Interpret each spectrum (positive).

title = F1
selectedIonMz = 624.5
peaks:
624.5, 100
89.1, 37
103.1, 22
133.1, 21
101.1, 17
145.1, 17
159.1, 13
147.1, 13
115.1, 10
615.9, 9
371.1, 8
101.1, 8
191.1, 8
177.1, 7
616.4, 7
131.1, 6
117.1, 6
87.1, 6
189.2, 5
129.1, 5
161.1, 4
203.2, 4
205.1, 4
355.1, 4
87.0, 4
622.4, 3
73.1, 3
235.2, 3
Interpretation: Likely multiply charged ion. Another ion of the same compound would help confirm this. Estimated probability 0.90. tR 1.9 min. Energy setting: 20.

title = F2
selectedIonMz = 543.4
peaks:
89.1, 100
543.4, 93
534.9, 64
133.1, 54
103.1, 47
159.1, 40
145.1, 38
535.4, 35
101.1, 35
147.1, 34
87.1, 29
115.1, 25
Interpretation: Likely multiply charged ion. Another ion of the same compound would help confirm this. Estimated probability 0.90. tR 1.8 min. Energy setting: 20.

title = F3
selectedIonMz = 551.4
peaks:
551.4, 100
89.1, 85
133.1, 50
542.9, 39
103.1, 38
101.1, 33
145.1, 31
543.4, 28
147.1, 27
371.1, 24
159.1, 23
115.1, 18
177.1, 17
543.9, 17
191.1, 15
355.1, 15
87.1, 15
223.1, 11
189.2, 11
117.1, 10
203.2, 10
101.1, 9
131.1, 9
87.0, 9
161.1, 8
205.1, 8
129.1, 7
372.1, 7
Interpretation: Likely multiply charged ion. Another ion of the same compound would help confirm this. Estimated probability 0.90. tR 1.9 min. Energy setting: 20.

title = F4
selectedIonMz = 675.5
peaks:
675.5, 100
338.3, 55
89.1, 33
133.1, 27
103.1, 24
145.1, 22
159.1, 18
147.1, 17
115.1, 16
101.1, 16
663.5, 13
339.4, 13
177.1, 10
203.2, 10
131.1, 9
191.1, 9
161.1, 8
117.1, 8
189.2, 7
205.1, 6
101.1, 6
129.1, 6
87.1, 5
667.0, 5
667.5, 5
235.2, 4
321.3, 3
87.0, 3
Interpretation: Likely multiply charged ion. Another ion of the same compound would help confirm this. Estimated probability 0.90. The spectrum may be mixed. tR 1.9 min. Energy setting: 20.

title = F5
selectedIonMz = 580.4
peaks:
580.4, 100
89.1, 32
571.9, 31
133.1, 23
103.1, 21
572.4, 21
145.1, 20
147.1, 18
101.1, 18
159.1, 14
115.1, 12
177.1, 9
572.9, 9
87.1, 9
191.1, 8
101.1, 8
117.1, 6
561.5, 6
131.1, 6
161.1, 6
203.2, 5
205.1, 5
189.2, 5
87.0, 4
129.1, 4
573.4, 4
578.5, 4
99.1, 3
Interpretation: Likely multiply charged ion. Another ion of the same compound would help confirm this. Estimated probability 0.90. tR 1.9 min. Energy setting: 20.

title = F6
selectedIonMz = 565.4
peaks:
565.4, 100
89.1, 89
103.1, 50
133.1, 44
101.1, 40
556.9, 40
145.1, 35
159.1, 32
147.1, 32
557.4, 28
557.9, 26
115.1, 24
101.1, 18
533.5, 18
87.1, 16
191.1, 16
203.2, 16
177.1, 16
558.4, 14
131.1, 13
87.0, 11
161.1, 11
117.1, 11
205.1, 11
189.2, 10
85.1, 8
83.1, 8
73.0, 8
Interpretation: Likely multiply charged ion. Another ion of the same compound would help confirm this. Estimated probability 0.90. tR 1.9 min. Energy setting: 20.

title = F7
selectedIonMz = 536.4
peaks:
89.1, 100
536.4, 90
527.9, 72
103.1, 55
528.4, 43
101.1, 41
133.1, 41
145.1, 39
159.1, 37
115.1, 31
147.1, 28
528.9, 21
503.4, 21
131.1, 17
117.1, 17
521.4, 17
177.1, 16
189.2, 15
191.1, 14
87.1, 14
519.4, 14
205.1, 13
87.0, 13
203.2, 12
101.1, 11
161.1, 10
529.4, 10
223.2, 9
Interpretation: Likely multiply charged ion. Another ion of the same compound would help confirm this. Estimated probability 0.90. tR 1.9 min. Energy setting: 20.

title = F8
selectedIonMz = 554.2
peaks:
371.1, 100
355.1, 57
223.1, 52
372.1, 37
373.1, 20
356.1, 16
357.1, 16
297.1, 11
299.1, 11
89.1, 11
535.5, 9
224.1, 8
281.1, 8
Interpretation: Likely siloxane background ion. A better scan would help confirm this. Estimated probability 0.93. tR 1.8 min. Energy setting: 20.

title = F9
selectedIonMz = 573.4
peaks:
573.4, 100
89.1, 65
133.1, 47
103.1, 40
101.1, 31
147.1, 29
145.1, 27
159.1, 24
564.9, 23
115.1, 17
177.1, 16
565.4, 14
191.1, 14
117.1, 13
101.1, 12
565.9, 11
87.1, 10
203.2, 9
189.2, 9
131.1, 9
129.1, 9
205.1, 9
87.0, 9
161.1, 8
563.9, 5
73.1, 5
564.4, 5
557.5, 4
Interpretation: Likely multiply charged ion. Another ion of the same compound would help confirm this. Estimated probability 0.90. The spectrum may be mixed. tR 1.9 min. Energy setting: 20.

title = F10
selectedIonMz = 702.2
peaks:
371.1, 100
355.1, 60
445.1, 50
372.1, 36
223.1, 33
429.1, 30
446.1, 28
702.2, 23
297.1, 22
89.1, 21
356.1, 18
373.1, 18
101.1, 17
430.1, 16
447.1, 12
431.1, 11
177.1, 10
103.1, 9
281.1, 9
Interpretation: Likely siloxane background ion. A better scan would help confirm this. Estimated probability 0.93. tR 1.8 min. Energy setting: 20.

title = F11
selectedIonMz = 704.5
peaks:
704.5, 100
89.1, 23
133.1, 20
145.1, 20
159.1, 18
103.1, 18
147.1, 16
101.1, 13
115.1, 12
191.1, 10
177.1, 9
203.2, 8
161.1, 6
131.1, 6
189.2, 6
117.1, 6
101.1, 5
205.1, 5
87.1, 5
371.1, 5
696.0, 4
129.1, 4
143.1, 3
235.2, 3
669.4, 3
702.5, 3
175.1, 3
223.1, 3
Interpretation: Likely multiply charged ion. Another ion of the same compound would help confirm this. Estimated probability 0.90. The spectrum may be mixed. tR 1.9 min. Energy setting: 20.

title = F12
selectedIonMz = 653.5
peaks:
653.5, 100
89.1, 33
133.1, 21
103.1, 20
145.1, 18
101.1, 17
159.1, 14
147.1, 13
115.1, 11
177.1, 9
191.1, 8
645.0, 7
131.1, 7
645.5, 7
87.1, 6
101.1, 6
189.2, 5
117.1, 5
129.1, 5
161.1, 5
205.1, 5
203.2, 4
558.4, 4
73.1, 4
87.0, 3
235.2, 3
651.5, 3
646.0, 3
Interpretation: Likely multiply charged ion. Another ion of the same compound would help confirm this. Estimated probability 0.90. tR 1.9 min. Energy setting: 20.

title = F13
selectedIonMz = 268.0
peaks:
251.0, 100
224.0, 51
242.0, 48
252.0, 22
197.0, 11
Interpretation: Likely inorganic or metal-containing ion. A better scan would help confirm this. Estimated probability 0.75. tR 0.1 min. Energy setting: 20.

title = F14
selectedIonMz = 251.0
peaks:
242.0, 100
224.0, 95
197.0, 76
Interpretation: Likely inorganic or metal-containing ion. A better scan would help confirm this. Estimated probability 0.77. tR 0.3 min. Energy setting: 20.

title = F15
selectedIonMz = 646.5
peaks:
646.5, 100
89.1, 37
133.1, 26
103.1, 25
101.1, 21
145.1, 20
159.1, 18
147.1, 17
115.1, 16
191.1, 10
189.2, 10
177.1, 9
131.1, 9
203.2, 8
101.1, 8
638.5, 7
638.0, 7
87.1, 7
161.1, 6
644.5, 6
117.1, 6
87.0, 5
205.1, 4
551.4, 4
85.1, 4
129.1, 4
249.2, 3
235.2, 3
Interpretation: Likely multiply charged ion. Another ion of the same compound would help confirm this. Estimated probability 0.90. The spectrum may be mixed. tR 1.9 min. Energy setting: 20.

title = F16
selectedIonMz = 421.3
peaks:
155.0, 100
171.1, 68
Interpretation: The ion is C21H42O6P+. A better scan would help confirm this. tR 1.4 min. Energy setting: 20.

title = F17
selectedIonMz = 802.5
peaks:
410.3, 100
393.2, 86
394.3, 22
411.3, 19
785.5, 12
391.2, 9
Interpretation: [2M+NH4]+ of C19H37O6P; a weak lead is CPA(16:0/0:0), CCCCCCCCCCCCCCCC(=O)OCC1COP(=O)(O)O1 or something close to it. Another ion of the same compound would help confirm this. Estimated probability 0.50. tR 1.5 min. Energy setting: 20.

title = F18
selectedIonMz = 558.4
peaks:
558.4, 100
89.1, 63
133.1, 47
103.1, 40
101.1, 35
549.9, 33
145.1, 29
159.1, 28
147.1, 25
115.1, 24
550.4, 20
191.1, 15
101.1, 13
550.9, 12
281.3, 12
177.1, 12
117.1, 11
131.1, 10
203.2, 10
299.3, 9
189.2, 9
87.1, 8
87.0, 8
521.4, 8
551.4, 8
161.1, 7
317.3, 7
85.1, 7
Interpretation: Likely multiply charged ion. Another ion of the same compound would help confirm this. Estimated probability 0.90. tR 1.9 min. Energy setting: 20.

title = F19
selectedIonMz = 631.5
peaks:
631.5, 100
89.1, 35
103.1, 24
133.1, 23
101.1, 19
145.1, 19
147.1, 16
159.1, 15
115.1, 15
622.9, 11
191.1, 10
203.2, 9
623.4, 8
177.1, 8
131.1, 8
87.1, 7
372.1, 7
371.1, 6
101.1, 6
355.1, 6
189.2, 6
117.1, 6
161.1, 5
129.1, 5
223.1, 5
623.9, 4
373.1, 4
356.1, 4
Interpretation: Likely multiply charged ion. Another ion of the same compound would help confirm this. Estimated probability 0.90. tR 1.9 min. Energy setting: 20.

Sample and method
Species: Homo sapiens
MS platform: Bruker Impact II QqTOF
This injection: material: serum; method: HILIC; SeQuant ZIC-pHILIC Column; Bruker Impact II QqTOF; clinical group: compensated NAFLD-related cirrhosis; chromatography: HILIC; SeQuant ZIC-pHILIC Column
Project: Cirrhosis-related metabolomics study
